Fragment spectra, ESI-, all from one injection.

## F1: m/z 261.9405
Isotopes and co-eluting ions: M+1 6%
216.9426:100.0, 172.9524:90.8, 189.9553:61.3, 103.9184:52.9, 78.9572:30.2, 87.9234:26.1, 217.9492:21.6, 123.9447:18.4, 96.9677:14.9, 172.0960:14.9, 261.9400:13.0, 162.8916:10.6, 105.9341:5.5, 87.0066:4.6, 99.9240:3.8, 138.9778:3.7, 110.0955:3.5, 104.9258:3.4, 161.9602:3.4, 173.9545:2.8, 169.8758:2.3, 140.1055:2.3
Likely inorganic or metal-containing ion. Confidence 0.80. Elutes at 2.9 min. CE 30.

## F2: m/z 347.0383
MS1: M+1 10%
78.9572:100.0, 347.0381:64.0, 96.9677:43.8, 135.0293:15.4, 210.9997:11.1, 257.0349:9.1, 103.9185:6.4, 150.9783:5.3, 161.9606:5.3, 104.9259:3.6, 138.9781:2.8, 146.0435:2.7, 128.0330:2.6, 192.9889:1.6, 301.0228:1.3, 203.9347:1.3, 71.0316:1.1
Composition C10H12N4O8P-; not identified further. A better scan would help confirm this. Some main peaks are unassigned, so the spectrum may be mixed. Elutes at 3.0 min. CE 30.

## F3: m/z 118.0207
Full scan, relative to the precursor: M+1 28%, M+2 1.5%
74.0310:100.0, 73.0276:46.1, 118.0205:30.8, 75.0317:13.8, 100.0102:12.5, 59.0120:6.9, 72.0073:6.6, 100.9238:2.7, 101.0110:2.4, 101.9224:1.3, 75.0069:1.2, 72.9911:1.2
Losses from the precursor: H2O to 100.0102, CO2 to 74.0310. Elutes at 3.0 min. CE 30.

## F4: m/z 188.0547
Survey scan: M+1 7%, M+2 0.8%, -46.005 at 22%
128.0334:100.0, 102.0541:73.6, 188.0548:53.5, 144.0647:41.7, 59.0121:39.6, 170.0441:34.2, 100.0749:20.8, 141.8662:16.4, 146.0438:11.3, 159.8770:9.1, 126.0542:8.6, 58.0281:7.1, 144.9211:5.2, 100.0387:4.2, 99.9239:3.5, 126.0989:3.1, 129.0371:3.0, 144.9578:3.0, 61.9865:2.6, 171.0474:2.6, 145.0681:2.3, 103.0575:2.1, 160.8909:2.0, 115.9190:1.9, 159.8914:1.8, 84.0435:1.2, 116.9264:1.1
Losses from the precursor: CO2 to 144.0647, C2H4O2 to 128.0334, C3H2O3 to 102.0541, C5H7NO3 to 59.0121. Fragment formulas: 170.0441 C7H8NO4-, 144.0647 C6H10NO3-, 126.0542 C6H8NO2-. Composition C7H10NO5-; not identified further. Elutes at 3.1 min. CE 30.

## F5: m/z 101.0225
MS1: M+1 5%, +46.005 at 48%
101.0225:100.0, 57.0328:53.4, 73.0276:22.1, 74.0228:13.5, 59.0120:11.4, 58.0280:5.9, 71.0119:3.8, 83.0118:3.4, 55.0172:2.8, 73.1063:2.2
Losses from the precursor: CO to 73.0276, C2H2O to 59.0120, CO2 to 57.0328. Elutes at 3.1 min. CE 30.

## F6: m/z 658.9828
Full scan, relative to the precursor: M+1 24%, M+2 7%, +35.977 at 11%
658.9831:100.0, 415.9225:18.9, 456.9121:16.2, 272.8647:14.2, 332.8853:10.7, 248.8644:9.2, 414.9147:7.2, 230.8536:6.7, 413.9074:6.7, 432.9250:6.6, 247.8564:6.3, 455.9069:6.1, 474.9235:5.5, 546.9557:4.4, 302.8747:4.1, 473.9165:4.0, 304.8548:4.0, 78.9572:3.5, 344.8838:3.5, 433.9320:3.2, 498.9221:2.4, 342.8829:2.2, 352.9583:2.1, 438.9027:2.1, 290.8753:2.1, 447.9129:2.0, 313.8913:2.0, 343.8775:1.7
Likely inorganic or metal-containing ion. Confidence 0.80. Elutes at 3.1 min. CE 30.

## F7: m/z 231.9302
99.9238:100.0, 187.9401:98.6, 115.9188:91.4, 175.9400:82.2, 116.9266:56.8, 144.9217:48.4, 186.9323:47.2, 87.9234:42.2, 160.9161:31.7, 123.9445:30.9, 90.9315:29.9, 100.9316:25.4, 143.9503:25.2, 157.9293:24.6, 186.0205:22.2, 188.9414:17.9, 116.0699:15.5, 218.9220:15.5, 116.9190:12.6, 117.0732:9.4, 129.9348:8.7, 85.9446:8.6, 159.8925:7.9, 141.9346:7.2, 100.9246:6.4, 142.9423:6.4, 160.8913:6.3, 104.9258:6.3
Likely inorganic or metal-containing ion. Confidence 0.80. Elutes at 3.1 min. CE 30.

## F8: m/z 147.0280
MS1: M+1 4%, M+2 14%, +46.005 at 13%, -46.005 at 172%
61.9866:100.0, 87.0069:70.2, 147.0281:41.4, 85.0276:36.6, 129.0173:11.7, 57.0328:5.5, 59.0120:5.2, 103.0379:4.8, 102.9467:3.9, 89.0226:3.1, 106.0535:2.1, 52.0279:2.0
Losses from the precursor: H2O to 129.0173, C2H4O2 to 87.0069. Elutes at 3.2 min. CE 30.

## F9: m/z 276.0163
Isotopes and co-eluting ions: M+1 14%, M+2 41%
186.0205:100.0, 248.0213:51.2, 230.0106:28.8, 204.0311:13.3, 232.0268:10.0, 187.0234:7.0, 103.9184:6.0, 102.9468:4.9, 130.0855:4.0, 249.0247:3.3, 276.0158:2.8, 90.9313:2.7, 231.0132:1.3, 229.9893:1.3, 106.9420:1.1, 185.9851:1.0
Losses from the precursor: CO to 248.0213, CH2O2 to 230.0106. Elutes at 3.2 min. CE 30.

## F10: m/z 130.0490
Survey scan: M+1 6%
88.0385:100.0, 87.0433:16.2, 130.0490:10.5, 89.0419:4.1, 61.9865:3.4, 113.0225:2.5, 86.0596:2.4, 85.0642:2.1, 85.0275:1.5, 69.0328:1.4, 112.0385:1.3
Losses from the precursor: C2H2O to 88.0385, HNCO to 87.0433. Elutes at 3.3 min. CE 30.

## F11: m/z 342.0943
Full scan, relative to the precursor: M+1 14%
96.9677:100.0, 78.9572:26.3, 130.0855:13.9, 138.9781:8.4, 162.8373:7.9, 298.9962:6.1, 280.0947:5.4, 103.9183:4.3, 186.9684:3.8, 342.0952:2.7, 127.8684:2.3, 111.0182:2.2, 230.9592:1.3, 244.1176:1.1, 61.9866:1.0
C11H21NO9P-; most likely C11H22NO9P as [M-H]-. No structure assigned. Some main peaks are unassigned, so the spectrum may be mixed. Elutes at 3.4 min. CE 30.

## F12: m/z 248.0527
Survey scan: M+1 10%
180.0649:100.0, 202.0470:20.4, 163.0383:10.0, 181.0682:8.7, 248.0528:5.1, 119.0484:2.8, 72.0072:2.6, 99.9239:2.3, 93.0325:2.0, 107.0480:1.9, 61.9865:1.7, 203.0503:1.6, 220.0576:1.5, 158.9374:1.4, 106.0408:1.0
Losses from the precursor: CH2O2 to 202.0470. Best ion formula, uncertain: C10H11NNaO5-. Another ion of the same compound would help confirm this. Confidence 0.66. Elutes at 3.4 min. CE 30.

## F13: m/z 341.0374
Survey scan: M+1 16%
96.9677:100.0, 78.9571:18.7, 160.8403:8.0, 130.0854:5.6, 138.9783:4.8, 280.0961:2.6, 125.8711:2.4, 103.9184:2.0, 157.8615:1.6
Likely inorganic or metal-containing ion. Confidence 0.80. Elutes at 3.4 min. CE 30.

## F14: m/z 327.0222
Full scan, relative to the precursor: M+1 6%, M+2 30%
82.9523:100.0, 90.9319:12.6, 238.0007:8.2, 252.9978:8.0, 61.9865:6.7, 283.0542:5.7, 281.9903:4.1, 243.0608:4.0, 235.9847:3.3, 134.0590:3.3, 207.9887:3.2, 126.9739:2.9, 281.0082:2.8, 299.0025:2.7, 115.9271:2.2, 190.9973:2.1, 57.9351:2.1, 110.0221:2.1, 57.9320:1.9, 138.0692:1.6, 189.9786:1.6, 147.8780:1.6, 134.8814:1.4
Likely inorganic or metal-containing ion. A better scan would help confirm this. Confidence 0.78. Elutes at 3.4 min. CE 30.

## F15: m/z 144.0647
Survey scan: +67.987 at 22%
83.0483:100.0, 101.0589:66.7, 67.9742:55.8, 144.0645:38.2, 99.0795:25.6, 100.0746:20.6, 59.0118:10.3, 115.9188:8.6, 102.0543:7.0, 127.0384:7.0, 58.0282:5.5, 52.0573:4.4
Losses from the precursor: HNCO to 101.0589, CO2 to 100.0746. Elutes at 3.5 min. CE 30.

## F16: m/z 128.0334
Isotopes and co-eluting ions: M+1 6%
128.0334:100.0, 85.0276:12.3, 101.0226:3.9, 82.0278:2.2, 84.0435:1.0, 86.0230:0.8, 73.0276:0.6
Losses from the precursor: HCN to 101.0226, HNCO to 85.0276, CH2O2 to 82.0278. Elutes at 3.5 min. CE 30.

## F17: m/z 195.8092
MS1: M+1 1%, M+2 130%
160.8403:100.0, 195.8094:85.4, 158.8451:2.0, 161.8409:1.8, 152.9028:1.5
Likely inorganic or metal-containing ion. Confidence 0.80. Elutes at 3.6 min. CE 30.

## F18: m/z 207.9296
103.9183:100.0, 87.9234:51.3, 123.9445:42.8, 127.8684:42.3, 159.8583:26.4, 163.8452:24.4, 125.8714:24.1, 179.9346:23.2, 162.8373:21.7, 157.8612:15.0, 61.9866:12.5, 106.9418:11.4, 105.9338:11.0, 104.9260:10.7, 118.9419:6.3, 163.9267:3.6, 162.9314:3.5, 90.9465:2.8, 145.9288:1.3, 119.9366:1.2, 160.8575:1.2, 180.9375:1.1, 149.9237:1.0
Likely inorganic or metal-containing ion. Confidence 0.80. Elutes at 3.6 min. CE 30.

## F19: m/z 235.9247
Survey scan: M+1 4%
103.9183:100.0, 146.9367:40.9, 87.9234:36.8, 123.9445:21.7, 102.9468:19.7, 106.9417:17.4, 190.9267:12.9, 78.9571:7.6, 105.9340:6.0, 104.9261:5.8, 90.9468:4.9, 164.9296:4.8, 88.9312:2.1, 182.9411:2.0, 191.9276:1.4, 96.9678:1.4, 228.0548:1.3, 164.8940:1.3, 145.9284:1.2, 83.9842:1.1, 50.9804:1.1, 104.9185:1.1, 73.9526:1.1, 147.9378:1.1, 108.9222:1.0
Likely inorganic or metal-containing ion. Confidence 0.80. Elutes at 3.6 min. CE 30.

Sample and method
Source: Homo sapiens
Time: 72 h pyruvate deprivation
Material: colorectal cancer cells
Method: negative mode, HSS T3 reversed phase
Strain: RKO
Treatment: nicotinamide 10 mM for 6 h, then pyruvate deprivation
Genotype: wild type (negative control shRNA)
Study: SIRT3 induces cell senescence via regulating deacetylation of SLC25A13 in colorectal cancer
